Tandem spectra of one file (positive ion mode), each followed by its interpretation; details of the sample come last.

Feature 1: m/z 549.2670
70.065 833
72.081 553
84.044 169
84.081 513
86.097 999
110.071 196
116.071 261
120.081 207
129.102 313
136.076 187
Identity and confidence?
Best ion formula, uncertain: C30H37N4O6+. Another ion of the same compound would help confirm this. Observed at 129 s.
Assigned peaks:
- 136.076 C8H10NO+
- 116.071 C5H10NO2+
- 110.071 C5H8N3+
- 86.097 C5H12N+
- 84.081 C5H10N+
- 84.044 C4H6NO+
- 72.081 C4H10N+
- 70.065 C4H8N+

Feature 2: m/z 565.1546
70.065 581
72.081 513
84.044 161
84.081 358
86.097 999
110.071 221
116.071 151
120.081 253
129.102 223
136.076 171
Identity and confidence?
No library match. No confident formula. By mass alone: 116.071 C5H10NO2+, 86.097 C5H12N+, 84.081 C5H10N+, 84.044 C4H6NO+, 72.081 C4H10N+, 70.065 C4H8N+. Observed at 136 s.

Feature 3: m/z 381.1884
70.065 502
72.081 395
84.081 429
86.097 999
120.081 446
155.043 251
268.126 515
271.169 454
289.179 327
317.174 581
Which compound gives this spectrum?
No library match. No confident formula. Precursor loses CH2O2 + H2O to 317.174. By mass alone: 86.097 C5H12N+, 84.081 C5H10N+, 72.081 C4H10N+, 70.065 C4H8N+. Observed at 131 s.

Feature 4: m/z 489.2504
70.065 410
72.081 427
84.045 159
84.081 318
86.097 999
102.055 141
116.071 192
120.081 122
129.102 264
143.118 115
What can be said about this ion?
Best ion formula, uncertain: C21H37N4O9+. A better scan would help confirm this. Observed at 125 s.
Assigned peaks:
- 143.118 C7H15N2O+
- 116.071 C5H10NO2+
- 102.055 C4H8NO2+
- 86.097 C5H12N+
- 84.081 C5H10N+
- 84.045 C4H6NO+
- 72.081 C4H10N+
- 70.065 C4H8N+

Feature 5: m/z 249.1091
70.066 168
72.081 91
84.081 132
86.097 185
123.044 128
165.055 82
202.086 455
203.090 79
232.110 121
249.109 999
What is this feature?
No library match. No confident formula. By mass alone: 86.097 C5H12N+, 84.081 C5H10N+, 72.081 C4H10N+, 70.066 C4H8N+. Observed at 130 s.

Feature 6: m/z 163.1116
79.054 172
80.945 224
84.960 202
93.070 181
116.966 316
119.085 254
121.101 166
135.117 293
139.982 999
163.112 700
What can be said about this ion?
Best ion formula, uncertain: C11H15O+. Observed at 135 s.

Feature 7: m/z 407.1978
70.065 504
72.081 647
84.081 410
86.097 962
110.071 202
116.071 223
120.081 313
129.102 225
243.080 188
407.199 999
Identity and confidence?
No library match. No confident formula. By mass alone: 116.071 C5H10NO2+, 86.097 C5H12N+, 84.081 C5H10N+, 72.081 C4H10N+, 70.065 C4H8N+. Observed at 125 s.

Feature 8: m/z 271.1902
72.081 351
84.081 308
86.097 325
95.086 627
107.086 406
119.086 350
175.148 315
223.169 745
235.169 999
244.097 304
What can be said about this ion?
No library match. No confident formula. Precursor loses 2 H2O to 235.169. By mass alone: 107.086 C8H11+, 95.086 C7H11+, 86.097 C5H12N+, 84.081 C5H10N+, 72.081 C4H10N+. Observed at 132 s.

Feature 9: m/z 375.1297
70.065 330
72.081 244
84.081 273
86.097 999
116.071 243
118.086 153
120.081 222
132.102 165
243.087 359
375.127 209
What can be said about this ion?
Likely formula C17H18N4O6 ([M+H]+, ion C17H19N4O6+). A better scan would help confirm this. Observed at 130 s.
Assigned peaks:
- 375.127 C17H19N4O6+ (precursor)
- 243.087 C12H11N4O2+
- 118.086 C5H12NO2+
- 116.071 C5H10NO2+
- 86.097 C5H12N+
- 84.081 C5H10N+
- 72.081 C4H10N+
- 70.065 C4H8N+
Possible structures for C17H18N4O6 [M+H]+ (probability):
- 0.27 Vitamin B2 aldehyde, Cc1cc2nc3c(=O)[nH]c(=O)nc-3n(CC(O)C(O)C(O)C=O)c2cc1C
- 0.10 Cc1cc2nc3c(=O)[nH]c(=O)nc-3n(CC3OC(O)C(O)C3O)c2cc1C
- 0.63 something else

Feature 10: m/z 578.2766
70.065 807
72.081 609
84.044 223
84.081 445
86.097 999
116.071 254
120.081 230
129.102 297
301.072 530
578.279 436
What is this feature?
Likely formula C25H41N5O9 ([M+Na]+, ion C25H41N5NaO9+). A better scan would help confirm this. Observed at 128 s.
Assigned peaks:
- 578.279 C25H41N5NaO9+ (precursor)
- 116.071 C5H10NO2+
- 86.097 C5H12N+
- 84.081 C5H10N+
- 84.044 C4H6NO+
- 72.081 C4H10N+
- 70.065 C4H8N+

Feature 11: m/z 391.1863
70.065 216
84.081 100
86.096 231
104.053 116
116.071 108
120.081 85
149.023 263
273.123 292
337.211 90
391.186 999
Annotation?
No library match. Candidate ion formulas, none certain: C20H27N2O6+ (86% of fragment height). By mass alone: 116.071 C5H10NO2+, 86.096 C5H12N+, 84.081 C5H10N+, 70.065 C4H8N+. Observed at 130 s.

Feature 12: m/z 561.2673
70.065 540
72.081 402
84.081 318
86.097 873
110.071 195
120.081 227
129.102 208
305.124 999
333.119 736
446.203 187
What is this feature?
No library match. No confident formula. By mass alone: 86.097 C5H12N+, 84.081 C5H10N+, 72.081 C4H10N+, 70.065 C4H8N+. Observed at 136 s.

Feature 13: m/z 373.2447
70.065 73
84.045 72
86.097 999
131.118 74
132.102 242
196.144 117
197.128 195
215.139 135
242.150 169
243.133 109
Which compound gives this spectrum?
Tentatively Gln-Leu-Ile, CCC(C)C(NC(=O)C(CC(C)C)NC(=O)C(N)CCC(N)=O)C(=O)O or a related isomer (C17H32N4O5, [M+H]+). Likely class: Carboxylic acids and derivatives. Observed at 135 s.
Assigned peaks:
- 243.133 C11H19N2O4+
- 242.150 C11H20N3O3+
- 215.139 C10H19N2O3+
- 197.128 C10H17N2O2+
- 196.144 C10H18N3O+
- 132.102 C6H14NO2+
- 131.118 C6H15N2O+
- 86.097 C5H12N+
- 84.045 C4H6NO+
- 70.065 C4H8N+

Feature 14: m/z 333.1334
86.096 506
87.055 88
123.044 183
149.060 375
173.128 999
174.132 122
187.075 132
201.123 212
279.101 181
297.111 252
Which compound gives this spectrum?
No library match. No confident formula. Precursor loses 2 H2O to 297.111, 3 H2O to 279.101, C6H10O4 to 187.075. By mass alone: 87.055 C3H7N2O+, 86.096 C5H12N+. Observed at 132 s.

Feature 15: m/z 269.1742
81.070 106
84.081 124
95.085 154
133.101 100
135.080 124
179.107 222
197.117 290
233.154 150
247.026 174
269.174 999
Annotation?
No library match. No confident formula. Precursor loses 2 H2O to 233.154. By mass alone: 133.101 C10H13+, 95.085 C7H11+, 84.081 C5H10N+, 81.070 C6H9+. Observed at 136 s.

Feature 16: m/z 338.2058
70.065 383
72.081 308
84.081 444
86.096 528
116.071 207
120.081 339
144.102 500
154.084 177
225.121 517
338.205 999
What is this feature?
Likely formula C15H29N3O4 ([M+Na]+, ion C15H29N3NaO4+). A better scan would help confirm this. Observed at 133 s.
Assigned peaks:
- 338.205 C15H29N3NaO4+ (precursor)
- 225.121 C9H18N2NaO3+
- 154.084 C6H13NNaO2+
- 144.102 C7H14NO2+
- 116.071 C5H10NO2+
- 86.096 C5H12N+
- 84.081 C5H10N+
- 72.081 C4H10N+
- 70.065 C4H8N+

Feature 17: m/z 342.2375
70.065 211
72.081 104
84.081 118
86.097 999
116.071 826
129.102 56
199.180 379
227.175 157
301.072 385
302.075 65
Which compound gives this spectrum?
Tentatively Ile-Ile-Pro, CCC(C)C(N)C(=O)NC(C(=O)N1CCCC1C(=O)O)C(C)CC or a related isomer (C17H31N3O4, [M+H]+). Likely class: Carboxylic acids and derivatives. Observed at 123 s.
Assigned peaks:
- 227.175 C12H23N2O2+
- 199.180 C11H23N2O+
- 116.071 C5H10NO2+
- 86.097 C5H12N+
- 84.081 C5H10N+
- 72.081 C4H10N+
- 70.065 C4H8N+
Possible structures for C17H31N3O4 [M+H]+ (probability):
- 0.25 Ile-Ile-Pro, CCC(C)C(N)C(=O)NC(C(=O)N1CCCC1C(=O)O)C(C)CC
- 0.08 Ile-Leu-Pro, CCC(C)C(N)C(=O)NC(CC(C)C)C(=O)N1CCCC1C(=O)O
- 0.05 Leu-Ile-Pro, CCC(C)C(NC(=O)C(N)CC(C)C)C(=O)N1CCCC1C(=O)O
- 0.05 Leu-Leu-Pro, CC(C)CC(N)C(=O)NC(CC(C)C)C(=O)N1CCCC1C(=O)O
- 0.57 something else

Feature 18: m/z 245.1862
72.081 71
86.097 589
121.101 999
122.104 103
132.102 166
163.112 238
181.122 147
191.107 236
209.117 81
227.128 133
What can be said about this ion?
Tentatively Leucylleucine, CC(C)CC(N)C(=O)NC(CC(C)C)C(=O)O or a related isomer (C12H24N2O3, [M+H]+). Likely class: Carboxylic acids and derivatives. Observed at 132 s.
Assigned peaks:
- 181.122 C11H17O2+ (CH8N2O lost)
- 163.112 C11H15O+ (CH10N2O2 lost)
- 132.102 C6H14NO2+
- 121.101 C9H13+
- 86.097 C5H12N+
- 72.081 C4H10N+
Possible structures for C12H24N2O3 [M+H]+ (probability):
- 0.05 Leucylleucine, CC(C)CC(N)C(=O)NC(CC(C)C)C(=O)O
- 0.05 Isoleucylisoleucine, CCC(C)C(N)C(=O)NC(C(=O)O)C(C)CC
- 0.03 H-Leu-Ile-OH, CCC(C)C(NC(=O)C(N)CC(C)C)C(=O)O
- 0.87 something else

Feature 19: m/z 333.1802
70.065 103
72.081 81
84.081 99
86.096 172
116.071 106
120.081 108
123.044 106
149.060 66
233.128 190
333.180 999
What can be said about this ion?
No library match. Candidate ion formulas, none certain: C18H25N2O4+ (83% of fragment height). By mass alone: 116.071 C5H10NO2+, 86.096 C5H12N+, 84.081 C5H10N+, 72.081 C4H10N+, 70.065 C4H8N+. Observed at 124 s.

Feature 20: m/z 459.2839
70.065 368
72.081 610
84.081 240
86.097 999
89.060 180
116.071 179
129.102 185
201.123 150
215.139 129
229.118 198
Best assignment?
Best ion formula, uncertain: C21H39N4O7+. Observed at 135 s.
Assigned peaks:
- 229.118 C10H17N2O4+
- 215.139 C10H19N2O3+
- 201.123 C9H17N2O3+
- 116.071 C5H10NO2+
- 89.060 C4H9O2+
- 86.097 C5H12N+
- 84.081 C5H10N+
- 72.081 C4H10N+
- 70.065 C4H8N+

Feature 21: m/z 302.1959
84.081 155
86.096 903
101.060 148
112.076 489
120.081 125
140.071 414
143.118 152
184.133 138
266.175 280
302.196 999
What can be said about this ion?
Likely formula C15H27NO5 ([M+H]+, ion C15H28NO5+). A better scan would help confirm this. Observed at 130 s.
Assigned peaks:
- 302.196 C15H28NO5+ (precursor)
- 266.175 C15H24NO3+ (2 H2O lost)
- 184.133 C10H18NO2+
- 140.071 C7H10NO2+
- 112.076 C6H10NO+
- 101.060 C5H9O2+
- 86.096 C5H12N+
- 84.081 C5H10N+

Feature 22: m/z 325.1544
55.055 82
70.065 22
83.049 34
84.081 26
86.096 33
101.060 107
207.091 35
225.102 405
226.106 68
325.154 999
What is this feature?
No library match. Candidate ion formulas, none certain: C19H21N2O3+ (90% of fragment height). The first would be C19H20N2O3 as [M+H]+. If C19H21N2O3+: fragments: 225.102 C14H13N2O+, 207.091 C14H11N2+, 101.060 C5H9O2+, 86.096 C5H12N+, 84.081 C5H10N+, 83.049 C5H7O+, 70.065 C4H8N+, 55.055 C4H7+. Observed at 136 s.

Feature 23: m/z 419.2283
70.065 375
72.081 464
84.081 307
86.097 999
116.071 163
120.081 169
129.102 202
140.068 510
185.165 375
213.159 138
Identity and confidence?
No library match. No confident formula. By mass alone: 116.071 C5H10NO2+, 86.097 C5H12N+, 84.081 C5H10N+, 72.081 C4H10N+, 70.065 C4H8N+. Observed at 125 s.

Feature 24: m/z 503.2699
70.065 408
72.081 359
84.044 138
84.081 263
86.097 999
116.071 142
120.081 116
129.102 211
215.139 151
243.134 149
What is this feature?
Best ion formula, uncertain: C22H39N4O9+. Observed at 127 s.
Assigned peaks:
- 243.134 C11H19N2O4+
- 215.139 C10H19N2O3+
- 116.071 C5H10NO2+
- 86.097 C5H12N+
- 84.081 C5H10N+
- 84.044 C4H6NO+
- 72.081 C4H10N+
- 70.065 C4H8N+

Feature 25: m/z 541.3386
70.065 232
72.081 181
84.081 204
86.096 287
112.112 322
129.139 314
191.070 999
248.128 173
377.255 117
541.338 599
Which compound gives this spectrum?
Likely formula C30H44N4O5 ([M+H]+, ion C30H45N4O5+). Observed at 123 s.
Assigned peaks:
- 541.338 C30H45N4O5+ (precursor)
- 377.255 C20H33N4O3+
- 248.128 C14H18NO3+
- 191.070 C11H11O3+
- 129.139 C7H17N2+
- 112.112 C7H14N+
- 86.096 C5H12N+
- 84.081 C5H10N+
- 72.081 C4H10N+
- 70.065 C4H8N+

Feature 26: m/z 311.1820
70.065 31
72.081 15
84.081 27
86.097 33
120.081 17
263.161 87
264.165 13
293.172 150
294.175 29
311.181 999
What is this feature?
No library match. Candidate ion formulas, none certain: C12H27N2O7+ (83% of fragment height). Precursor loses H2O to 293.172. By mass alone: 86.097 C5H12N+, 84.081 C5H10N+, 72.081 C4H10N+, 70.065 C4H8N+. Observed at 131 s.

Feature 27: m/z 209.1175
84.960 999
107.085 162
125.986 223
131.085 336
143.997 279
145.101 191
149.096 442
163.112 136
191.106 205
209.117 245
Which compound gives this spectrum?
The ion is C12H17O3+. Observed at 129 s.
Assigned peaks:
- 209.117 C12H17O3+ (precursor)
- 191.106 C12H15O2+ (H2O lost)
- 163.112 C11H15O+ (CH2O2 lost)
- 149.096 C10H13O+ (C2H4O2 lost)
- 145.101 C11H13+ (CH2O2 + H2O lost)
- 131.085 C10H11+ (C2H6O3 lost)
- 107.085 C8H11+
Possible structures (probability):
- 0.08 12-hydroxyjasmonic acid, O=C(O)CC1CCC(=O)C1CC=CCCO as [M+H-H2O]+
- 0.04 4'-hydroxyjasmonic acid, CC(O)C=CCC1C(=O)CCC1CC(=O)O as [M+H-H2O]+
- 0.04 2-[4-oxo-5-[(Z)-pent-2-enyl]cyclopent-2-en-1-yl]acetic acid, CCC=CCC1C(=O)C=CC1CC(=O)O as [M+H]+
- 0.84 something else

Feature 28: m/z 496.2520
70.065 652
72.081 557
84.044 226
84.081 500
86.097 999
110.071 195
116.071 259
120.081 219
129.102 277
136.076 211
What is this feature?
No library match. No confident formula. By mass alone: 116.071 C5H10NO2+, 86.097 C5H12N+, 84.081 C5H10N+, 84.044 C4H6NO+, 72.081 C4H10N+, 70.065 C4H8N+. Observed at 127 s.

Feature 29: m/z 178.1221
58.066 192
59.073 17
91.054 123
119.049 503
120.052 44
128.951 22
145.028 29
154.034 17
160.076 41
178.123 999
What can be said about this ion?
The ion is C11H16NO+. A better scan would help confirm this. Observed at 122 s.
Assigned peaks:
- 178.123 C11H16NO+ (precursor)
- 119.049 C8H7O+ (C3H9N lost)
- 91.054 C7H7+ (C4H9NO lost)
- 58.066 C3H8N+
Possible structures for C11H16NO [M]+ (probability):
- 0.14 (2-formylphenyl)methyl-trimethylazanium, C[N+](C)(C)Cc1ccccc1C=O
- 0.08 trimethyl(phenacyl)azanium, C[N+](C)(C)CC(=O)c1ccccc1
- 0.05 (3-formylphenyl)methyl-trimethylazanium, C[N+](C)(C)Cc1cccc(C=O)c1
- 0.73 something else

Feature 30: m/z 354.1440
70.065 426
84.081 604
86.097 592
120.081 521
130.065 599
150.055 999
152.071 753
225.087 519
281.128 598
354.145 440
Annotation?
Tentatively Cc1ncc(CO)c(C2NC(C(=O)O)Cc3c2[nH]c2ccccc32)c1O (C19H19N3O4, [M+H]+). Observed at 127 s.
Assigned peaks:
- 354.145 C19H20N3O4+ (precursor)
- 281.128 C17H17N2O2+ (C2H3NO2 lost)
- 225.087 C10H13N2O4+
- 152.071 C8H10NO2+
- 150.055 C8H8NO2+
- 130.065 C9H8N+
- 86.097 C5H12N+
- 84.081 C5H10N+
- 70.065 C4H8N+
Possible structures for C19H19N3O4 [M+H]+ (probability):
- 0.52 Cc1ncc(CO)c(C2NC(C(=O)O)Cc3c2[nH]c2ccccc32)c1O
- 0.48 something else

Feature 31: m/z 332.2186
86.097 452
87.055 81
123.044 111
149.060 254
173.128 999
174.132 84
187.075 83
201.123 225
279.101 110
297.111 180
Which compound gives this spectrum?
Tentatively Ser-Ile-Ile, CCC(C)C(NC(=O)C(NC(=O)C(N)CO)C(C)CC)C(=O)O or a related isomer (C15H29N3O5, [M+H]+). Likely class: Carboxylic acids and derivatives. Observed at 133 s.
Assigned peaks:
- 201.123 C9H17N2O3+
- 173.128 C8H17N2O2+
- 149.060 C9H9O2+
- 123.044 C7H7O2+
- 87.055 C3H7N2O+
- 86.097 C5H12N+
Possible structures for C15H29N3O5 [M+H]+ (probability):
- 0.09 Ser-Ile-Ile, CCC(C)C(NC(=O)C(NC(=O)C(N)CO)C(C)CC)C(=O)O
- 0.04 Ser-Leu-Leu, CC(C)CC(NC(=O)C(CC(C)C)NC(=O)C(N)CO)C(=O)O
- 0.03 Ser-Ile-Leu, CCC(C)C(NC(=O)C(N)CO)C(=O)NC(CC(C)C)C(=O)O
- 0.84 something else

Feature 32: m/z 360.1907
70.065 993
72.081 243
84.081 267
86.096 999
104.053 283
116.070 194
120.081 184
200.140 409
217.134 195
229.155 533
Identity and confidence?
Tentatively Phe-Pro-Pro, NC(Cc1ccccc1)C(=O)N1CCCC1C(=O)N1CCCC1C(=O)O or a related isomer (C19H25N3O4, [M+H]+). A better scan would help confirm this. Observed at 126 s.
Assigned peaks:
- 229.155 C11H21N2O3+
- 217.134 C13H17N2O+
- 200.140 C9H18N3O2+
- 116.070 C5H10NO2+
- 86.096 C5H12N+
- 84.081 C5H10N+
- 72.081 C4H10N+
- 70.065 C4H8N+
Possible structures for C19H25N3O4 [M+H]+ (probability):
- 0.54 Phe-Pro-Pro, NC(Cc1ccccc1)C(=O)N1CCCC1C(=O)N1CCCC1C(=O)O
- 0.46 something else

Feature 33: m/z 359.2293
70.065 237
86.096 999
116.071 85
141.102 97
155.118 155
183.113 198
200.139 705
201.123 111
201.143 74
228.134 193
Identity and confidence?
Tentatively Asn-Leu-Ile, CCC(C)C(NC(=O)C(CC(C)C)NC(=O)C(N)CC(N)=O)C(=O)O or a related isomer (C16H30N4O5, [M+H]+). Likely class: Polypeptides. Observed at 131 s.
Assigned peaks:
- 228.134 C10H18N3O3+
- 201.123 C9H17N2O3+
- 200.139 C9H18N3O2+
- 183.113 C9H15N2O2+
- 155.118 C8H15N2O+
- 141.102 C7H13N2O+
- 116.071 C5H10NO2+
- 86.096 C5H12N+
- 70.065 C4H8N+

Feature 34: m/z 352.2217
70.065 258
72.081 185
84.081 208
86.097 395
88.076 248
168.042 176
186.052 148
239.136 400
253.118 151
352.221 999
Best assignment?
Likely formula C16H31N3O4 ([M+Na]+, ion C16H31N3NaO4+). Observed at 128 s.
Assigned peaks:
- 352.221 C16H31N3NaO4+ (precursor)
- 239.136 C10H20N2NaO3+
- 88.076 C4H10NO+
- 86.097 C5H12N+
- 84.081 C5H10N+
- 72.081 C4H10N+
- 70.065 C4H8N+
Possible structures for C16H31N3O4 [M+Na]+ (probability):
- 0.10 Val-Val-Ile, CCC(C)C(NC(=O)C(NC(=O)C(N)C(C)C)C(C)C)C(=O)O
- 0.03 Val-Val-Leu, CC(C)CC(NC(=O)C(NC(=O)C(N)C(C)C)C(C)C)C(=O)O
- 0.87 something else

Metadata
Species: Mus musculus
Mass spectrometer: Q Exactive
Study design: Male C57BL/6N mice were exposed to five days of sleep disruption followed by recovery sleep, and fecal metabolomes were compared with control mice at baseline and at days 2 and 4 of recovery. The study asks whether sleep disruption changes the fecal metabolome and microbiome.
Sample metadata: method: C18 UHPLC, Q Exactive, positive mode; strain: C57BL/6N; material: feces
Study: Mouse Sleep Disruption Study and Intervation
Tags: Sleep Disruption
Accession: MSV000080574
